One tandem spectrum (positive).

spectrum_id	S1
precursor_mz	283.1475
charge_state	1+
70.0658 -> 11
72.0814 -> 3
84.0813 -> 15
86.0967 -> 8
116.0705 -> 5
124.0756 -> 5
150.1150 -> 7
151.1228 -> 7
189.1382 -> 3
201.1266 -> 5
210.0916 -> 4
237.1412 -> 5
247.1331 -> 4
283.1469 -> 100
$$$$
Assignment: Formula candidates: C14H23N2O2S+, score 0.76. If right, neutral C14H22N2O2S, [M+H]+. Under C14H23N2O2S+: assigned ions: 189.1382 C12H17N2+, 151.1228 C9H15N2+, 124.0756 C7H10NO+, 116.0705 C5H10NO2+, 86.0967 C5H12N+, 84.0813 C5H10N+, 72.0814 C4H10N+, 70.0658 C4H8N+. It comes off at 2.8 min.

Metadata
Sample origin: Rattus norvegicus
MS platform: Q Exactive
Study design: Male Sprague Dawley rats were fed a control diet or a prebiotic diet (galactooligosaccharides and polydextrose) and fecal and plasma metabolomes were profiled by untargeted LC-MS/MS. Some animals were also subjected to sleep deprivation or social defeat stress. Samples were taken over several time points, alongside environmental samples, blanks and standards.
Strain: Sprague Dawley
Latitude and longitude as deposited: 42.06 N, 87.67 W
Extract: methanol-water methanol-water (1:1)
Material: feces
Method: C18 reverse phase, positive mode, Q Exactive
Treatment: prebiotic diet (GOS and polydextrose)
Time: time point 1
Dataset: ONR Primary - Stool and Plasma
Repository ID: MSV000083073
